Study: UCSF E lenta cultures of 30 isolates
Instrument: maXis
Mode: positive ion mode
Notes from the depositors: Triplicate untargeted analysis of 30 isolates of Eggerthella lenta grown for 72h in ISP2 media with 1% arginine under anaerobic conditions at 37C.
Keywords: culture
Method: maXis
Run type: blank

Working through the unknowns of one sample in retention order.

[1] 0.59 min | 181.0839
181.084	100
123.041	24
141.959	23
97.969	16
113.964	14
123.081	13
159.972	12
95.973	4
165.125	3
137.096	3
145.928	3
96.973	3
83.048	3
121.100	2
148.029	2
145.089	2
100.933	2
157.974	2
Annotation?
Ion formula probably C8H14NaO3+. This scan alone may not settle the call.

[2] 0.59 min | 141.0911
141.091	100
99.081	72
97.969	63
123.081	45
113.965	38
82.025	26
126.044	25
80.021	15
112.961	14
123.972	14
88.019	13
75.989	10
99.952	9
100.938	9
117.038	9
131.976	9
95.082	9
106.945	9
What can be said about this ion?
Composition C8H13O2+; not identified further.

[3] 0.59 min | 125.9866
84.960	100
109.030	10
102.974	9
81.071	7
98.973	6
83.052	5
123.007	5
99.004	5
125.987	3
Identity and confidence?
Likely calcium adduct ion: CaC3H4NO2+. Confidence 0.65.

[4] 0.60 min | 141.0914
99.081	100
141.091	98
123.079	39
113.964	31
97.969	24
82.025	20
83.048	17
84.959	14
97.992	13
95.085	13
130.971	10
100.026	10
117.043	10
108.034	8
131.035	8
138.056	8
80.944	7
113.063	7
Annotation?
Composition C8H13O2+; not identified further.

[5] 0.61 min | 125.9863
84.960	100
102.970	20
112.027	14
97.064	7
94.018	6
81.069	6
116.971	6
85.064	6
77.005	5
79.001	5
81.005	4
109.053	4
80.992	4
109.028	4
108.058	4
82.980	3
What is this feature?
Likely magnesium adduct ion: MgC3H4NOS+. Confidence 0.61.

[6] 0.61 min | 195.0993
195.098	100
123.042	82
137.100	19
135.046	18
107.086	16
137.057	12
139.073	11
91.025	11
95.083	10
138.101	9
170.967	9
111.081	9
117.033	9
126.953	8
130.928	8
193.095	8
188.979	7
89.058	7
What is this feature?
Small ions: 111.081 C7H11O+.

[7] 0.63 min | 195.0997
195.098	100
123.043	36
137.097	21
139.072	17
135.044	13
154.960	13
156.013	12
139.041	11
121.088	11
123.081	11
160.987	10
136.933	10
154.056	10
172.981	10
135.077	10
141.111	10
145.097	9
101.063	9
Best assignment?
Unassigned.

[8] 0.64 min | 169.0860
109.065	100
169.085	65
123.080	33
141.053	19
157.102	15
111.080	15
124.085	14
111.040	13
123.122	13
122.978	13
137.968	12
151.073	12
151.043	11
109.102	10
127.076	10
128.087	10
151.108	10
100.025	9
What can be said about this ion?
Likely formula C9H12O3 ([M+H]+, ion C9H13O3+). Confidence 0.79.
Peak assignments: 169.085 C9H13O3+ precursor; 127.076 C7H11O2+ loss of C2H2O; 123.080 C8H11O+ loss of CH2O2; 111.080 C7H11O+ loss of C2H2O2; 109.065 C7H9O+ loss of C2H4O2

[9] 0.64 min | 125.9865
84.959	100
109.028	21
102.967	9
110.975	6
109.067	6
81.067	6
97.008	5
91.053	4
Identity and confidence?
Reads as inorganic or metal-containing ion. Confidence 0.80.

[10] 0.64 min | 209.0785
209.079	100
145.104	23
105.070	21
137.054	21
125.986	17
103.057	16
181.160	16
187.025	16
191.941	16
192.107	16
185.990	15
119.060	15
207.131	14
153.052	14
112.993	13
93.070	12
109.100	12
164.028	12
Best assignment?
Ion formula probably C9H14NaO4+. Another ion of the same compound would help confirm this. Some main peaks are unassigned, so the spectrum may be mixed.

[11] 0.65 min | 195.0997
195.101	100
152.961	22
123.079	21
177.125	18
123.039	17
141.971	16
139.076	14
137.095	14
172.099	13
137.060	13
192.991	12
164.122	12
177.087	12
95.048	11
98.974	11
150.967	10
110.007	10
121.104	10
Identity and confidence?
Unknown.

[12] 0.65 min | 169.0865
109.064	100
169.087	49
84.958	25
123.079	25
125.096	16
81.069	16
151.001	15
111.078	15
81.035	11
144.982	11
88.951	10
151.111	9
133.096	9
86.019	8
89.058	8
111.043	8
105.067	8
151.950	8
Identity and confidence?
Likely formula C9H12O3 ([M+H]+, ion C9H13O3+).

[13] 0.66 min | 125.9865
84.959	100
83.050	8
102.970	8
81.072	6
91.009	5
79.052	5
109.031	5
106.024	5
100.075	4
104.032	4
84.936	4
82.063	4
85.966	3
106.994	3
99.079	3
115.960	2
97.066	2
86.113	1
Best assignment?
Reads as inorganic or metal-containing ion. This scan alone may not settle the call. Confidence 0.78.

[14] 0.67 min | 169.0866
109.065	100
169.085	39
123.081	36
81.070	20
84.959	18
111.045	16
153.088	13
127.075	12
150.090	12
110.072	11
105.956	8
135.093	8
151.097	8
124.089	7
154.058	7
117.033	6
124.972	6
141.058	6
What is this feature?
Likely formula C9H12O3 ([M+H]+, ion C9H13O3+). Confidence 0.80.
Peak assignments: 169.085 C9H13O3+ precursor; 127.075 C7H11O2+ loss of C2H2O; 123.081 C8H11O+ loss of CH2O2; 117.033 C8H5O+ loss of CH8O2; 111.045 C6H7O2+ loss of C3H6O; 109.065 C7H9O+ loss of C2H4O2; 81.070 C6H9+ loss of C3H4O3

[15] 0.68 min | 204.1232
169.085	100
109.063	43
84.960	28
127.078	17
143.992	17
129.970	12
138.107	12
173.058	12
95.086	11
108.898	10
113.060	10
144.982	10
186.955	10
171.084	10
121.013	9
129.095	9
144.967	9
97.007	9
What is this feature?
Ion formula probably C9H18NO4+.

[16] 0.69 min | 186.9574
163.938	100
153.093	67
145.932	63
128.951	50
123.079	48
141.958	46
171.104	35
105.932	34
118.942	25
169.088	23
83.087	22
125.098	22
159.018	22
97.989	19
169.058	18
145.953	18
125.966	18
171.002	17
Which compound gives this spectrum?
Not annotated.

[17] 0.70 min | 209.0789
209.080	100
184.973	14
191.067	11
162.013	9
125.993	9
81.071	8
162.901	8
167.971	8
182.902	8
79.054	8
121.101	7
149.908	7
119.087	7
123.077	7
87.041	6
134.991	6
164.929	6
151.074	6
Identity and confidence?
Ion formula probably C9H14NaO4+. Another ion of the same compound would help confirm this.

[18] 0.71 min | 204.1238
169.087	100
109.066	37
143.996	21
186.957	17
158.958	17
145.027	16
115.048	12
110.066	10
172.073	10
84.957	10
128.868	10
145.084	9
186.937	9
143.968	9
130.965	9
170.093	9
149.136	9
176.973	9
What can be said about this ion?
Ion formula probably C9H18NO4+. Confidence 0.79.
Peak assignments: 169.087 C9H13O3+ loss of H2O + NH3; 109.066 C7H9O+ loss of C2H9NO3

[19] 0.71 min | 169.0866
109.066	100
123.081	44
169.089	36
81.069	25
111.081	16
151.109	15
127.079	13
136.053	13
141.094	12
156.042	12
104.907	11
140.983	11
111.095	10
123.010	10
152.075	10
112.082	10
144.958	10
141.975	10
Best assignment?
Likely formula C9H12O3 ([M+H]+, ion C9H13O3+).

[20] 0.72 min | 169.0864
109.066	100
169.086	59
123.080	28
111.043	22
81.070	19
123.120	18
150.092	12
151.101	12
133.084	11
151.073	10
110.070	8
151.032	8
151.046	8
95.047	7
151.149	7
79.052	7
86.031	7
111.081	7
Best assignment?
Likely formula C9H12O3 ([M+H]+, ion C9H13O3+). Confidence 0.83.
Peak assignments: 169.086 C9H13O3+ precursor; 123.080 C8H11O+ loss of CH2O2; 111.081 C7H11O+ loss of C2H2O2; 111.043 C6H7O2+ loss of C3H6O; 109.066 C7H9O+ loss of C2H4O2; 81.070 C6H9+ loss of C3H4O3

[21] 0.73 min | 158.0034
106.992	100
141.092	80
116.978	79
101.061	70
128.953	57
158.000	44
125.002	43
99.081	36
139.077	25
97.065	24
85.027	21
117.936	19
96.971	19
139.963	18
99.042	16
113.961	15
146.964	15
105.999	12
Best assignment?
Not annotated.

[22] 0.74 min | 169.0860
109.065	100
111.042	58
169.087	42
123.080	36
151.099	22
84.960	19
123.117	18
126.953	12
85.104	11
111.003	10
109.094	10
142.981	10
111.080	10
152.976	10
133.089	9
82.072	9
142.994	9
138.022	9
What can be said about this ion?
Likely formula C9H12O3 ([M+H]+, ion C9H13O3+).

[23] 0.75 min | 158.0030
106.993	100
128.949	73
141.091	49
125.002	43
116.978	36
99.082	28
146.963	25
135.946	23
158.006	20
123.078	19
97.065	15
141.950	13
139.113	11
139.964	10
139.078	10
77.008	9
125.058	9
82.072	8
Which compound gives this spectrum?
No confident match or formula.

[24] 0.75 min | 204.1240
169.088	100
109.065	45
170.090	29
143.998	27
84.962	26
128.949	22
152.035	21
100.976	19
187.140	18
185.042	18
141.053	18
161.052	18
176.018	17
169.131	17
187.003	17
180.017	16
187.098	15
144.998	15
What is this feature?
Ion formula probably C9H18NO4+. Some main peaks are unassigned, so the spectrum may be mixed.

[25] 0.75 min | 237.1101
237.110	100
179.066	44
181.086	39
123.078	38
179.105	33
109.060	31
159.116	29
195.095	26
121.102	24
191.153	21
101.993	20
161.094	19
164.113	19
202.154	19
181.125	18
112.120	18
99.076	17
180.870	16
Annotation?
Ion formula probably C11H18NaO4+. Some main peaks are unassigned, so the spectrum may be mixed.
